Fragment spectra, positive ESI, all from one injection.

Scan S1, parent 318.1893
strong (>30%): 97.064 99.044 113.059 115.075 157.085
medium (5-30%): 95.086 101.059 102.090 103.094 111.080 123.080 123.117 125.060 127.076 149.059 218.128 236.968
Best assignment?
Formula candidates: C15H28NO6+ (87% of fragment height). If right, neutral C15H27NO6, [M+H]+. Under C15H28NO6+: fragments: 157.085 C8H13O3+, 149.059 C9H9O2+, 127.076 C7H11O2+, 125.060 C7H9O2+, 123.117 C9H15+, 123.080 C8H11O+, 115.075 C6H11O2+, 113.059 C6H9O2+, 111.080 C7H11O+, 102.090 C5H12NO+, 101.059 C5H9O2+, 99.044 C5H7O2+, 97.064 C6H9O+, 95.086 C7H11+. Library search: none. RT 320 s.

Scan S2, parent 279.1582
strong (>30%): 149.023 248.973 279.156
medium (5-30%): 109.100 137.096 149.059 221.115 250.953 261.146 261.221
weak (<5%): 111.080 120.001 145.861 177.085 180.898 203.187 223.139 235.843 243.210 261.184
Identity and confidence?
Ion formula probably C16H23O4+. RT 254 s.

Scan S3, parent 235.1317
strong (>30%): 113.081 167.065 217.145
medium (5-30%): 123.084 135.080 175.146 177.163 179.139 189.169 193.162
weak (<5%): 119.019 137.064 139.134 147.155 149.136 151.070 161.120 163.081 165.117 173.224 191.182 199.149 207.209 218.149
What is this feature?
Composition C14H19O3+; not identified further. A better scan would help confirm this. Much of the strong signal is not assigned to this ion. RT 316 s.

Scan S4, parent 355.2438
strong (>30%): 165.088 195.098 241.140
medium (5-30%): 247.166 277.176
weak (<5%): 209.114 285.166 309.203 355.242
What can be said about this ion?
Formula candidates: C18H36NaO5+ (86% of fragment height). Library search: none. RT 285 s.

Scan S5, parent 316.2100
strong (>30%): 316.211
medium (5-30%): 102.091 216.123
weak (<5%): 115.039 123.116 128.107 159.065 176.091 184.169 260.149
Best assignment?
[M+H]+ of C16H29NO5; a weak lead is COC(=O)CCC(=O)OCCN1C(C)(C)CC(O)CC1(C)C or something close to it. Class: Fatty Acyls. RT 307 s.
Chance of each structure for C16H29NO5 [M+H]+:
- 0.44 COC(=O)CCC(=O)OCCN1C(C)(C)CC(O)CC1(C)C
- 0.07 C=C(CC(=O)OC)OOCCN1C(C)(C)CC(O)CC1(C)C
- 0.05 COC(=O)CCC(=O)OCCN1C(C)(C)CCC(O)C1(C)C
- 0.44 something else
Annotated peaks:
- 316.211: precursor
- 216.123: C10H18NO4+ (C6H12O lost)
- 184.169: C11H22NO+ (C5H8O4 lost)
- 176.091: C7H14NO4+ (C9H16O lost)
- 128.107: C7H14NO+ (C9H16O4 lost)
- 123.116: C9H15+ (C7H15NO5 lost)
- 102.091: C5H12NO+

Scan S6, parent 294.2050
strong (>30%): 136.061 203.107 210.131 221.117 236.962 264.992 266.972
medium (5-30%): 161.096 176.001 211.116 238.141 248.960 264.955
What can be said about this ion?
Ion formula probably C17H28NO3+. A better scan would help confirm this. RT 251 s.

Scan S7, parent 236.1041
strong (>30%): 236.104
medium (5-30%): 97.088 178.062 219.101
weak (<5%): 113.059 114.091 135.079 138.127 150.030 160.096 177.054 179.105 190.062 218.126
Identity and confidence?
Small ions: 160.096 C7H14NO3+, 138.127 C9H16N+. No confident formula. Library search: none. RT 247 s.

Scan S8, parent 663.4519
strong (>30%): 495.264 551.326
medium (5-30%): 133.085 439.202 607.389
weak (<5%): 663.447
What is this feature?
Likely Tris(2,4-di-tert-butylphenyl)phosphate, CC(C)(C)c1ccc(OP(=O)(Oc2ccc(C(C)(C)C)cc2C(C)(C)C)Oc2ccc(C(C)(C)C)cc2C(C)(C)C)c(C(C)(C)C)c1 or a close isomer (C42H63O4P, [M+H]+). Class: Organic phosphoric acids and derivatives. RT 261 s.
Chance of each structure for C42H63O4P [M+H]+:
- 0.40 Tris(2,4-di-tert-butylphenyl)phosphate, CC(C)(C)c1ccc(OP(=O)(Oc2ccc(C(C)(C)C)cc2C(C)(C)C)Oc2ccc(C(C)(C)C)cc2C(C)(C)C)c(C(C)(C)C)c1
- 0.04 tris(3,5-ditert-butylphenyl) phosphate, CC(C)(C)c1cc(OP(=O)(Oc2cc(C(C)(C)C)cc(C(C)(C)C)c2)Oc2cc(C(C)(C)C)cc(C(C)(C)C)c2)cc(C(C)(C)C)c1
- 0.56 something else
Annotated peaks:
- 663.447: precursor
- 607.389: C38H56O4P+ (C4H8 lost)
- 551.326: C34H48O4P+ (C8H16 lost)
- 495.264: C30H40O4P+ (C12H24 lost)
- 439.202: C26H32O4P+

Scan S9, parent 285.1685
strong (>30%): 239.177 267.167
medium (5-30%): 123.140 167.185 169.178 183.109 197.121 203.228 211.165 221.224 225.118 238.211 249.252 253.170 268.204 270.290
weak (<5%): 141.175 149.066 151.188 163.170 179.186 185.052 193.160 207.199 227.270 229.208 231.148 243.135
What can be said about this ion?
Ion formula probably C15H25O5+. A better scan would help confirm this. Much of the strong signal is not assigned to this ion. RT 311 s.

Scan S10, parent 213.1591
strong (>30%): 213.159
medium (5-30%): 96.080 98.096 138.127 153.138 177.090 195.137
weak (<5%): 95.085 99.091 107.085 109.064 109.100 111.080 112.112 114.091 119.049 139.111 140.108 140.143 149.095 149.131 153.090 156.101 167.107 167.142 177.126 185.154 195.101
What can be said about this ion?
Ion formula probably C11H21N2O2+. RT 271 s.
Annotated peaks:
- 213.159: precursor
- 156.101: C8H14NO2+ (C3H7N lost)
- 153.138: C9H17N2+ (C2H4O2 lost)
- 153.090: C9H13O2+ (C2H8N2 lost)
- 149.095: C10H13O+ (CH8N2O lost)
- 140.143: C9H18N+ (C2H3NO2 lost)
- 139.111: C9H15O+ (C2H6N2O lost)
- 138.127: C9H16N+ (C2H5NO2 lost)
- 114.091: C6H12NO+ (C5H9NO lost)
- 112.112: C7H14N+ (C4H7NO2 lost)
- 111.080: C7H11O+ (C4H10N2O lost)
- 107.085: C8H11+ (C3H10N2O2 lost)
- 99.091: C5H11N2+ (C6H10O2 lost)
- 98.096: C6H12N+ (C5H9NO2 lost)
- 96.080: C6H10N+ (C5H11NO2 lost)

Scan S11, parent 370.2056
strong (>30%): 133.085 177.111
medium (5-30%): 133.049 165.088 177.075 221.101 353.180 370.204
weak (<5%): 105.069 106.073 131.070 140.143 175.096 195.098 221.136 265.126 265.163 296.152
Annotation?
Neutral losses: NH3 to 353.180. Formula candidates: C15H32NO9+ (77% of fragment height). If right, neutral C15H28O9, [M+NH4]+. Under C15H32NO9+: fragments: 353.180 C15H29O9+, 265.163 C12H25O6+, 265.126 C11H21O7+, 221.101 C9H17O6+, 177.111 C8H17O4+, 177.075 C7H13O5+, 133.085 C6H13O3+, 133.049 C5H9O4+, 105.069 C8H9+. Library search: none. RT 296 s.

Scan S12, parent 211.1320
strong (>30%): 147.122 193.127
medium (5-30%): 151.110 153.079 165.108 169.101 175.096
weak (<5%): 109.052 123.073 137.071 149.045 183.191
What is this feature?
Composition C12H19O3+; not identified further. A better scan would help confirm this. Much of the strong signal is not assigned to this ion. RT 272 s.

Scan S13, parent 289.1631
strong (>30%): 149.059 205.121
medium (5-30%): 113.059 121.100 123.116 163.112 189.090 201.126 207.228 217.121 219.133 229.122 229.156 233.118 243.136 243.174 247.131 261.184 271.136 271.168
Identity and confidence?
Ion formula probably C14H25O6+. This ion alone may not settle the call. RT 296 s.
Annotated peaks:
- 217.121: C14H17O2+ (H8O4 lost)
- 205.121: C13H17O2+ (CH8O4 lost)
- 189.090: C12H13O2+ (C2H12O4 lost)
- 163.112: C11H15O+ (C3H10O5 lost)
- 149.059: C9H9O2+ (C5H16O4 lost)
- 123.116: C9H15+ (C5H10O6 lost)
- 121.100: C9H13+ (C5H12O6 lost)
- 113.059: C6H9O2+ (C8H16O4 lost)

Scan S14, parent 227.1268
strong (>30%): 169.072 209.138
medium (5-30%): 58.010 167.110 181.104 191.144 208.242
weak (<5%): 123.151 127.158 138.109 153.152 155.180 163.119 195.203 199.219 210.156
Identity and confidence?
Composition C12H19O4+; not identified further. A better scan would help confirm this. Much of the strong signal is not assigned to this ion. RT 276 s.

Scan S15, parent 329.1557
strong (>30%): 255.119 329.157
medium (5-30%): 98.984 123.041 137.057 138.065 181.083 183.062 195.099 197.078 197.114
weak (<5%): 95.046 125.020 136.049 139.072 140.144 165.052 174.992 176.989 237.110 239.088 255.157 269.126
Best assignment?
Neutral losses: C5H8O4 to 197.114. Formula candidates: C14H26NaO7+ (93% of fragment height). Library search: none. RT 289 s.

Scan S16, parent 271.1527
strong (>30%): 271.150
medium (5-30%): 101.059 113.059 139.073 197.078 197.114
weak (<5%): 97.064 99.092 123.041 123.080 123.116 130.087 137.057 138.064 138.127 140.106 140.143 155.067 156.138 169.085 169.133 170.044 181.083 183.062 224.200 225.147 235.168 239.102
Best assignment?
Neutral losses: CH2O2 to 225.147. Small ions: 140.143 C9H18N+, 138.127 C9H16N+, 123.116 C9H15+, 123.080 C8H11O+, 99.092 C5H11N2+. No confident formula. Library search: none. RT 294 s.

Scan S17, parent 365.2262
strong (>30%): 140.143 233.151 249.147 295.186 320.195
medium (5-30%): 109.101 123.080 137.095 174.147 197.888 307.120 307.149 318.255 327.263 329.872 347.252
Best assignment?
Small ions: 140.143 C9H18N+, 109.101 C8H13+. No confident formula. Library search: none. RT 289 s.

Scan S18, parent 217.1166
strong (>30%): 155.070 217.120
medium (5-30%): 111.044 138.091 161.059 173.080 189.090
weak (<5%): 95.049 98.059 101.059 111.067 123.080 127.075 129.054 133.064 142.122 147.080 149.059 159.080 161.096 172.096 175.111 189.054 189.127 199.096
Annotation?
Neutral losses: CH3NO to 172.096. Small ions: 155.070 C8H11O3+, 138.091 C8H12NO+. No confident formula. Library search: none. RT 277 s.

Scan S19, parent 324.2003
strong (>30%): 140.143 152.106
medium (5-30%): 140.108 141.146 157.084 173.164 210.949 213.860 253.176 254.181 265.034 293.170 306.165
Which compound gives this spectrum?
Small ions: 152.106 C9H14NO+, 140.143 C9H18N+. Formula candidates: C14H30NO7+ (38% of fragment height). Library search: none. RT 272 s.

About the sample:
Organism or sample type: Homo sapiens
Instrument: LTQ Orbitrap Velos
Run details: time: 12 h; treatment: icMERS-CoV infection; extract: MPLEx chloroform phase (lipids); method: lipidomics, positive mode, HSS T3 column, LTQ Orbitrap Velos; material: primary human microvascular endothelial cells
Title: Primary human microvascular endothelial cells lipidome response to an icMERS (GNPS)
